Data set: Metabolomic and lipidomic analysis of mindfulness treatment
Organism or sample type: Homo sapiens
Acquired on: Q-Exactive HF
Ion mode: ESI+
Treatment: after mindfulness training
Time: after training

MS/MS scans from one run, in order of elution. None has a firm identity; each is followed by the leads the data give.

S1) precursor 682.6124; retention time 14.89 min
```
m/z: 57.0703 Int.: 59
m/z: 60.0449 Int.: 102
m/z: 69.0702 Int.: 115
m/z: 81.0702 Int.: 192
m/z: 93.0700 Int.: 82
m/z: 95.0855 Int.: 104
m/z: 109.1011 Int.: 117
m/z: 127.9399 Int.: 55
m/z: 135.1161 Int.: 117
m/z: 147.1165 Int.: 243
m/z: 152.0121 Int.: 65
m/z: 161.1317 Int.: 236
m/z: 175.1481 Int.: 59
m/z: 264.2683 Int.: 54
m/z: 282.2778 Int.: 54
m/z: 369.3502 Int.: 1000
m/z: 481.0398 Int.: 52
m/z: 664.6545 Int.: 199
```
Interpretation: Probably CE 18:2;O, C45H76O3, as [M+NH4]+. This scan alone may not settle the call.

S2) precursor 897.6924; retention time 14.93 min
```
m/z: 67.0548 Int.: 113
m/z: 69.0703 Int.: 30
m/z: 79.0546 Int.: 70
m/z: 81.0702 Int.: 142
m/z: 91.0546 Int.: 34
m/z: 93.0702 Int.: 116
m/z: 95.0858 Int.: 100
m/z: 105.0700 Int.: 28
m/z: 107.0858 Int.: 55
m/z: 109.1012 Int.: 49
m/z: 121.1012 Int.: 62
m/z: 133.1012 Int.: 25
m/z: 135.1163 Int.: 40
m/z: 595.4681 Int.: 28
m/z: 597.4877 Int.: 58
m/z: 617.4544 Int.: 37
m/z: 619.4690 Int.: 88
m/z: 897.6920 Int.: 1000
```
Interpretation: Fragment formulas: 93.0702 C7H9+, 81.0702 C6H9+. C57H94NaO6+; most likely C57H94O6 as [M+Na]+. No structure assigned. Likely class: Glycerolipids.

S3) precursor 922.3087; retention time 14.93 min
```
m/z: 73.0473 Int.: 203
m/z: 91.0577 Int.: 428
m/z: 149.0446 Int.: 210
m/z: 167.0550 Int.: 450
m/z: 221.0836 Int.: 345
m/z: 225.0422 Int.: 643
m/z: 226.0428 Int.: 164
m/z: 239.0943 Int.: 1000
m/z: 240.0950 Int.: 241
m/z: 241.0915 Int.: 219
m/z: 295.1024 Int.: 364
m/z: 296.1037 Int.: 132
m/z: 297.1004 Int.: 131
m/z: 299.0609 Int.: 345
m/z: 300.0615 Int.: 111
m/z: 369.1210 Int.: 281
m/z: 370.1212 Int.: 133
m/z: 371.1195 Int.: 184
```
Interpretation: Reads as siloxane background ion.

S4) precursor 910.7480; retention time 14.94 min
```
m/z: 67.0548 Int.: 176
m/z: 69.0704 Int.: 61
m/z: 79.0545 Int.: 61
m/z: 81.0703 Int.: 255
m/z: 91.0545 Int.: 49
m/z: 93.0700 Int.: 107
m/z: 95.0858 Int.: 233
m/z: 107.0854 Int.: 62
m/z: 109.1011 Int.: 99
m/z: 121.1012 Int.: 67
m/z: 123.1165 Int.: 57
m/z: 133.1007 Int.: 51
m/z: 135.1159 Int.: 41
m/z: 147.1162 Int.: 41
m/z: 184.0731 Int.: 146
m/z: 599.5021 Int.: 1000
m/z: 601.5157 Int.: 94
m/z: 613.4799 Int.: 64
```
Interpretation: Fragments: 599.5021 C39H67O4+, 95.0858 C7H11+, 81.0703 C6H9+, 67.0548 C5H7+. Best ion formula, uncertain: C57H100NO7+.

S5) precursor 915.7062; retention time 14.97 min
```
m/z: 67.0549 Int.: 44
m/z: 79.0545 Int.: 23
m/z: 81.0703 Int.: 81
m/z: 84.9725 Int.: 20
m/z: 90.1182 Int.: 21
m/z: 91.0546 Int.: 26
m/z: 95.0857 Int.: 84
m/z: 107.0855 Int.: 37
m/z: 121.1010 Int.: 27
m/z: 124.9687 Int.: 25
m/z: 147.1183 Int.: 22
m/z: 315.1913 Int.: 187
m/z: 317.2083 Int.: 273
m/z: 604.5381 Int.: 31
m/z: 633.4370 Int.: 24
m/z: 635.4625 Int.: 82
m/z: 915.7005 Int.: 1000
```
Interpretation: Best ion formula, uncertain: C57H96NaO7+.

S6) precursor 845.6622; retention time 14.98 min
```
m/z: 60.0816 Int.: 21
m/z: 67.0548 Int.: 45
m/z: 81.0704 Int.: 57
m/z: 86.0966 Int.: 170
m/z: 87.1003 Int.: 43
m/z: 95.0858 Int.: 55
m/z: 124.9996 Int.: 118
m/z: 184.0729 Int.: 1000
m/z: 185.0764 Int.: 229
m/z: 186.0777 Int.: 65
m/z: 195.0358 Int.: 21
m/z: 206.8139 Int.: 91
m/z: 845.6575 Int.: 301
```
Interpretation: By mass alone: 95.0858 C7H11+, 86.0966 C5H12N+, 81.0704 C6H9+.

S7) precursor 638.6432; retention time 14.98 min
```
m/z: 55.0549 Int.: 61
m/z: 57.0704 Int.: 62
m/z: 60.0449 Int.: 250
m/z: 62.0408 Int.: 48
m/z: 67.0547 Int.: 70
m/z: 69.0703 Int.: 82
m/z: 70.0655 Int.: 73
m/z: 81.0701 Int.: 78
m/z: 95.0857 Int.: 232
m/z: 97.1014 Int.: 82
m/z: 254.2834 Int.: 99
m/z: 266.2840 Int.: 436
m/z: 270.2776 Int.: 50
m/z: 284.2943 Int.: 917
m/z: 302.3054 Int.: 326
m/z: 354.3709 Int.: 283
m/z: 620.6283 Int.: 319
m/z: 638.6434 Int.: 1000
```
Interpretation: Assigned ions: 302.3054 C18H40NO2+, 284.2943 C18H38NO+, 266.2840 C18H36N+, 254.2834 C17H36N+, 95.0857 C7H11+, 60.0449 C2H6NO+. A weak lead: Cer 41:0;O2, C41H83NO3, [M+H]+.

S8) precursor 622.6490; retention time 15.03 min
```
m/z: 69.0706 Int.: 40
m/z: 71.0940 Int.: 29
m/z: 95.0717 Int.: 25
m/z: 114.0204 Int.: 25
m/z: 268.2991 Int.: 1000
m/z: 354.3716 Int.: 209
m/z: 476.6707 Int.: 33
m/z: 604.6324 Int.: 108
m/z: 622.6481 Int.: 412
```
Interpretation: Tentative formulas, best first: C41H84NO2+, score 0.73.

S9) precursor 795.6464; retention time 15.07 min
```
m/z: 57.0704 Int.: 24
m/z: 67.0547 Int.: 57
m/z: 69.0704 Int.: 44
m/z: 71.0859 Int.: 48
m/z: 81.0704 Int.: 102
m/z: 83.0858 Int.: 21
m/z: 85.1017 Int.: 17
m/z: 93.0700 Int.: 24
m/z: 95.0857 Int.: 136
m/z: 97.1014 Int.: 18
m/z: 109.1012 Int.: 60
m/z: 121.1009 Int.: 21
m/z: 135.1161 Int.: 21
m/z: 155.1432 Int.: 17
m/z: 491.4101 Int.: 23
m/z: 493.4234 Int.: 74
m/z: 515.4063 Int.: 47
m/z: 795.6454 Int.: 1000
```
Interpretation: Best ion formula, uncertain: C49H88NaO6+.

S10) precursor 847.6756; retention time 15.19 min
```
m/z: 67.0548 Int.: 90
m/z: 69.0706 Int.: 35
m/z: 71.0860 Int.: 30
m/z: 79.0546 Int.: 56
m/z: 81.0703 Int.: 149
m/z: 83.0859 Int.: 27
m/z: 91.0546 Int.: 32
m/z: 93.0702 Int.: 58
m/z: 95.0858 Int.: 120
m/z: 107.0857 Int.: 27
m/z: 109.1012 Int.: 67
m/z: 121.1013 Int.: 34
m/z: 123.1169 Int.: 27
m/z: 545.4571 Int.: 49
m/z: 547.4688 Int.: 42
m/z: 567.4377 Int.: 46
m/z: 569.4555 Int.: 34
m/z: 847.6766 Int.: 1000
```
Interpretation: Best ion formula, uncertain: C53H92NaO6+.

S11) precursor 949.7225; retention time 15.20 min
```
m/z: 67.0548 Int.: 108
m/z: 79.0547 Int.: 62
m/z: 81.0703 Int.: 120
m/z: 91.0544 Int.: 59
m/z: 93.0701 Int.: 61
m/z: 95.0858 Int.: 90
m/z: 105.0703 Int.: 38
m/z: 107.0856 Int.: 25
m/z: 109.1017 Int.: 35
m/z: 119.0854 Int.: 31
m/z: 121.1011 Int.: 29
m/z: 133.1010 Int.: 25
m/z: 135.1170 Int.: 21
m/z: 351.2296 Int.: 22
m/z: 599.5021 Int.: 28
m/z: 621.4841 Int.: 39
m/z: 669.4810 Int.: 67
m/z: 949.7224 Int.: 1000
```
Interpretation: Fragments: 95.0858 C7H11+, 93.0701 C7H9+, 91.0544 C7H7+, 81.0703 C6H9+, 79.0547 C6H7+, 67.0548 C5H7+. Best ion formula, uncertain: C61H98NaO6+.

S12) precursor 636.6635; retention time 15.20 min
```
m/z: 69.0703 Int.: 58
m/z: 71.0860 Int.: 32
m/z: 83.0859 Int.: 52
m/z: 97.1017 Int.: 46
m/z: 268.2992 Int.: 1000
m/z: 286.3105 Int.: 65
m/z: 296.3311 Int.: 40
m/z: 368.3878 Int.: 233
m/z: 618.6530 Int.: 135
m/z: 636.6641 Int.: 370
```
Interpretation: [M+H]+ of C42H85NO2; a weak lead is N-[(2S,3R)-3-hydroxyoctadecan-2-yl]tetracosanamide, CCCCCCCCCCCCCCCCCCCCCCCC(=O)NC(C)C(O)CCCCCCCCCCCCCCC or something close to it.
Candidates for C42H85NO2 [M+H]+, with the chance of each: N-[(2S,3R)-3-hydroxyoctadecan-2-yl]tetracosanamide, CCCCCCCCCCCCCCCCCCCCCCCC(=O)NC(C)C(O)CCCCCCCCCCCCCCC: 0.59; N-(1-hydroxyoctadecan-2-yl)tetracosanamide, CCCCCCCCCCCCCCCCCCCCCCCC(=O)NC(CO)CCCCCCCCCCCCCCCC: 0.08; other: 0.33

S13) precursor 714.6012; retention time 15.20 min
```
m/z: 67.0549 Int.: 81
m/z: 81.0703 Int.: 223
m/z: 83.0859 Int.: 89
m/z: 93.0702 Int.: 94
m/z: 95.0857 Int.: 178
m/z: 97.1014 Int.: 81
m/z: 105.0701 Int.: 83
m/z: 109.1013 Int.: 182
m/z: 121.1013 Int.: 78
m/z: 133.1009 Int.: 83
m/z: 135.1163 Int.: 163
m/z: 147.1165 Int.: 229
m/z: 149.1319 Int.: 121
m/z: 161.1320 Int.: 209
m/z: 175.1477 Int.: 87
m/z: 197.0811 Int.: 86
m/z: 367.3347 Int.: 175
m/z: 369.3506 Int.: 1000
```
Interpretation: Best ion formula, uncertain: C45H80NO5+. This scan alone may not settle the call.

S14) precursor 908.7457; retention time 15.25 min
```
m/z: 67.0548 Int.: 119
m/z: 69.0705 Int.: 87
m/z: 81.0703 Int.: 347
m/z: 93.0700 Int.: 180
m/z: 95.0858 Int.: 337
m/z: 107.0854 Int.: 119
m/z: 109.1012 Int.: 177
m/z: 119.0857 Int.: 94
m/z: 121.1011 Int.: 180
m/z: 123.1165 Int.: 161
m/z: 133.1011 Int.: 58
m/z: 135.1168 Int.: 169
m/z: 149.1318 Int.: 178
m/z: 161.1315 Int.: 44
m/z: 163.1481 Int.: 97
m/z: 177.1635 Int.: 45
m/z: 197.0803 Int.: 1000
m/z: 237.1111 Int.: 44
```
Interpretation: By mass alone: 135.1168 C10H15+, 123.1165 C9H15+, 121.1011 C9H13+, 109.1012 C8H13+, 95.0858 C7H11+, 93.0700 C7H9+, 81.0703 C6H9+, 67.0548 C5H7+.

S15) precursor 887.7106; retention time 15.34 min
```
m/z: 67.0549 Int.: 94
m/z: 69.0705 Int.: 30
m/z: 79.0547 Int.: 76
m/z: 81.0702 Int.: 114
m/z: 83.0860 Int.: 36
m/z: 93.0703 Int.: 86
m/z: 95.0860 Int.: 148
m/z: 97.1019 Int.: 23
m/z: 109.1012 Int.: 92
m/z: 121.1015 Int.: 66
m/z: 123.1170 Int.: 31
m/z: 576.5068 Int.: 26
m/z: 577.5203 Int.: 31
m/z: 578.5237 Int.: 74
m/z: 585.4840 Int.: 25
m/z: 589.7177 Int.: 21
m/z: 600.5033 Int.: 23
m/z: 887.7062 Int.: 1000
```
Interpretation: Best ion formula, uncertain: C56H96NaO6+.
